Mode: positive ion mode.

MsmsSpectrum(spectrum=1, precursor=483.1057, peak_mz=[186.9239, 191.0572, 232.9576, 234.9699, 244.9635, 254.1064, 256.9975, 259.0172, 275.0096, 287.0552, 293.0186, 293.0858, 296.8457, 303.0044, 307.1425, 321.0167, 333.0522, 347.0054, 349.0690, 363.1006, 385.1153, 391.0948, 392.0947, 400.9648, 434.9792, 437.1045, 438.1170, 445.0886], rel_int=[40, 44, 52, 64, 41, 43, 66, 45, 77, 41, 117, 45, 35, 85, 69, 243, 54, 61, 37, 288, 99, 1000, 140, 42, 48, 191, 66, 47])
Ranked ion formulas (unconfirmed): C20H23N2O10S+, score 0.09. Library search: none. RT 1.1 min.

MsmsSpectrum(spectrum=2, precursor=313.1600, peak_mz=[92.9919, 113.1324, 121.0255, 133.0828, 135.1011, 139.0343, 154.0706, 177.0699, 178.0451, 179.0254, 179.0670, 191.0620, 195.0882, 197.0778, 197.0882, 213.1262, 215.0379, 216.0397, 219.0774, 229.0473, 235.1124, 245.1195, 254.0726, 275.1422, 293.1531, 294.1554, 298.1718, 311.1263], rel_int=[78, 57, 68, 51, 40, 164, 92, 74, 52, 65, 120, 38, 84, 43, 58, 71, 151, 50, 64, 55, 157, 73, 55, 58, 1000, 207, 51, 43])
Mass differences fit HF to 293.1531, C6H6 to 235.1124. Fragments with one fitting formula: 113.1324 C8H17+. No confident formula. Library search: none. RT 1.0 min.

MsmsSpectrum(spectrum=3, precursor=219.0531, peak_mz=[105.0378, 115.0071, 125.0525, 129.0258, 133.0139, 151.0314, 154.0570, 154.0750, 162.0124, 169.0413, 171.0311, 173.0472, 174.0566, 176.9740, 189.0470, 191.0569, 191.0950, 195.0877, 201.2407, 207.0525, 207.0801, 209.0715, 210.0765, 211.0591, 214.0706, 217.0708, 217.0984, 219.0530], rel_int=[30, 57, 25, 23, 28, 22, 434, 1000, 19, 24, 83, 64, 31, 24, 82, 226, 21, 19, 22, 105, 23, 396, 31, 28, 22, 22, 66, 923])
Reads as calcium adduct ion (CaC7H15O5+). A better scan would help confirm this. RT 1.2 min.

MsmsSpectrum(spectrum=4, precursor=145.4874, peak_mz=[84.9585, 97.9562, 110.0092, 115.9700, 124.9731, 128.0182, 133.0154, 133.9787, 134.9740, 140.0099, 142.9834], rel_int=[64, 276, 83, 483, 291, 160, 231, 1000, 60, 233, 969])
Likely inorganic or metal-containing ion. RT 1.3 min.

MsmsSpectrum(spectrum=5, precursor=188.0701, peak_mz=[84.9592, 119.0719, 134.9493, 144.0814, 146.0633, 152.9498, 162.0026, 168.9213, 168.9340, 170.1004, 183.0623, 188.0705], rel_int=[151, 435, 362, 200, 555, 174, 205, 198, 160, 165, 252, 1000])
The ion is C11H10NO2+. A better scan would help confirm this. Some main peaks are unassigned, so the spectrum may be mixed. RT 1.1 min.

MsmsSpectrum(spectrum=6, precursor=279.0741, peak_mz=[100.9907, 136.0888, 146.0844, 147.0851, 149.0275, 151.0969, 154.0749, 171.0327, 175.0879, 189.0444, 207.0223, 207.0532, 207.2484, 208.0545, 212.1039, 214.0950, 214.1410, 225.0654, 233.0714, 233.1179, 234.0724, 237.0615, 251.0444, 251.0803, 251.1312, 252.0862, 263.0783, 279.0749], rel_int=[49, 58, 389, 66, 52, 42, 137, 39, 53, 144, 26, 177, 39, 51, 46, 107, 61, 132, 251, 52, 51, 35, 29, 706, 34, 101, 28, 1000], assignment=["", "", "", "", "", "", "", "", "", "", "", "C13H7N2O+ (loss of C3H4O2)", "", "", "", "", "", "C13H9N2O2+ (loss of C3H2O)", "C15H9N2O+ (loss of CH2O2)", "", "", "", "", "C15H11N2O2+ (loss of CO)", "", "", "", "C16H11N2O3+ (precursor)"])
Ion formula probably C16H11N2O3+. A better scan would help confirm this. RT 0.9 min.

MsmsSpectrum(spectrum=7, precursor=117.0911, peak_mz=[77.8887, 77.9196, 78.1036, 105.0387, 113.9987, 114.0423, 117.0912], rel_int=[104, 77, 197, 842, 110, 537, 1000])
Ion formula probably C6H13O2+. A better scan would help confirm this. Some main peaks are unassigned, so the spectrum may be mixed. RT 0.9 min.

MsmsSpectrum(spectrum=8, precursor=205.0965, peak_mz=[118.0635, 128.0244, 129.0137, 130.0646, 132.1177, 139.0489, 142.0687, 144.0779, 146.0616, 147.0658, 154.0775, 155.0762, 159.0941, 159.1145, 165.0330, 170.0592, 179.0095, 188.0704, 188.9044, 189.0737, 203.0860, 205.0968], rel_int=[34, 13, 25, 13, 27, 23, 11, 15, 132, 22, 83, 19, 15, 19, 30, 45, 28, 1000, 19, 119, 21, 211], assignment=["", "", "", "", "", "", "", "", "C9H8NO+ (loss of C2H5NO)", "", "", "", "", "", "", "C11H8NO+ (loss of H2O + NH3)", "", "C11H10NO2+ (loss of NH3)", "", "", "", "C11H13N2O2+ (precursor)"])
Likely Tryptophan, NC(Cc1c[nH]c2ccccc12)C(=O)O (C11H12N2O2, [M+H]+). Class: Indoles and derivatives. A better scan would help confirm this. RT 1.1 min.
Candidates for C11H12N2O2 [M+H]+, with the chance of each: Tryptophan, NC(Cc1c[nH]c2ccccc12)C(=O)O (0.72); other (0.28)

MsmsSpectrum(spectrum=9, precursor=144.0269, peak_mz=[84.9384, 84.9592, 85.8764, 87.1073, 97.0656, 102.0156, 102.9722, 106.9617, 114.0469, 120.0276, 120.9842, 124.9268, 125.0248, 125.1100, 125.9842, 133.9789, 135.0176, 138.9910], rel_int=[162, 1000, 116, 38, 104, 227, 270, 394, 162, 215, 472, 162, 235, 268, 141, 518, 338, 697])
Likely inorganic or metal-containing ion. A better scan would help confirm this. RT 1.3 min.

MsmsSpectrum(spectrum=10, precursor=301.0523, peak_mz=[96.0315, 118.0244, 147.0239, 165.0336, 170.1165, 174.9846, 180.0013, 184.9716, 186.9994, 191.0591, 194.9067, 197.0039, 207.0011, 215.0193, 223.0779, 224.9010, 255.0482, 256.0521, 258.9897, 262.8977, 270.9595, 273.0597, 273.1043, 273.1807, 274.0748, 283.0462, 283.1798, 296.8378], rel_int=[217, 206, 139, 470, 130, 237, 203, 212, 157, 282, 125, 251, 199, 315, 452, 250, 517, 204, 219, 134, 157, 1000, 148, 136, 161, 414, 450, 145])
Mass differences fit CO to 273.0597, CH2O2 to 255.0482. No confident formula. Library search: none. RT 1.2 min.

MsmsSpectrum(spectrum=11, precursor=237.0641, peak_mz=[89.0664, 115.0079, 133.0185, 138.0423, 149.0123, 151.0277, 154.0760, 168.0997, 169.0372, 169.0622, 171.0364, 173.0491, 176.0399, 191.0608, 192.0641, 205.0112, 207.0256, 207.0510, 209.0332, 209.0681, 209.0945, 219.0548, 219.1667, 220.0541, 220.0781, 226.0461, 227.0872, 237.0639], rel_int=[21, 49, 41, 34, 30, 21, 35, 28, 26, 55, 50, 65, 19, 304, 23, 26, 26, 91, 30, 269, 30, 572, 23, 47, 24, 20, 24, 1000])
Likely metal adduct ion. RT 0.9 min.

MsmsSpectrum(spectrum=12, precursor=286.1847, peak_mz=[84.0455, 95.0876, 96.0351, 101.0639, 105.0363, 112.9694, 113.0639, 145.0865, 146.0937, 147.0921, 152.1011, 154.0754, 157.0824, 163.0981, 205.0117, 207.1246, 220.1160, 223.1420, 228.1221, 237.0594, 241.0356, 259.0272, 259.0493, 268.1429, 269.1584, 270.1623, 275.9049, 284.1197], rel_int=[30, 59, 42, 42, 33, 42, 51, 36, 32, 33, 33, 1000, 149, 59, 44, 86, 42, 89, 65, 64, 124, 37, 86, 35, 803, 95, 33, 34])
Ion formula probably C11H28NO7+. A better scan would help confirm this. Some main peaks are unassigned, so the spectrum may be mixed. RT 1.1 min.

MsmsSpectrum(spectrum=13, precursor=152.1279, peak_mz=[87.0283, 96.0317, 105.0381, 114.0432, 115.0080, 117.0913, 118.0935, 125.0523, 133.0188, 134.0576, 135.1015, 136.1064, 137.1045, 141.0493, 152.1273], rel_int=[31, 12, 59, 105, 27, 360, 32, 50, 42, 61, 1000, 48, 14, 14, 186], assignment=["", "", "", "", "", "C6H13O2+ (loss of H2O + NH3)", "", "", "", "", "C6H15O3+ (loss of NH3)", "", "", "", "C6H18NO3+ (precursor)"])
Likely formula C6H14O3 ([M+NH4]+, ion C6H18NO3+). Class: Organooxygen compounds. RT 0.9 min.
Candidates for C6H14O3 [M+NH4]+, with the chance of each: 1,1'-oxydi-2-propanol, CC(O)COCC(C)O (0.17); poly(propylene glycol) macromolecule, CC(O)COC(C)CO (0.12); 3-(3-hydroxypropoxy)propan-1-ol, OCCCOCCCO (0.07); other (0.64)

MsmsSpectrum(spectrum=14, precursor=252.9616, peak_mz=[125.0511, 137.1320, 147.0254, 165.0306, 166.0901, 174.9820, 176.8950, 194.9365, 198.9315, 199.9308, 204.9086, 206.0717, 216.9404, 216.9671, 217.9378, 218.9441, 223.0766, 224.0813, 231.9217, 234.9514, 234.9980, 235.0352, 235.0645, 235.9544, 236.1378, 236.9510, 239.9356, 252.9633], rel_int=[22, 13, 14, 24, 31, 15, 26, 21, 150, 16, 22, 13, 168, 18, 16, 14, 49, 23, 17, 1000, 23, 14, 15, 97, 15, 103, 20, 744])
Likely inorganic or metal-containing ion. RT 1.2 min.

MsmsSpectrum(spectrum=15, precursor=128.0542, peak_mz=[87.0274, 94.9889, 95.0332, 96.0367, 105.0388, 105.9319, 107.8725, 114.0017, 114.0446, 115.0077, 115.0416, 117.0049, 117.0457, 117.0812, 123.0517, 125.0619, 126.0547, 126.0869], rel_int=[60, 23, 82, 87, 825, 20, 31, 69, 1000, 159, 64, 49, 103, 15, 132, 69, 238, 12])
Ion formula probably C6H10NS+. A better scan would help confirm this. Some main peaks are unassigned, so the spectrum may be mixed. RT 1.0 min.

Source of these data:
Organism: Homo sapiens
Instrument: maXis
Clinical group: healthy
Material: facial skin swab
Method: C18 reverse phase, ESI positive, maXis
Extract: ethanol-water 1:1
Project: Shiseido skin samples
Keywords: skin, beauty products
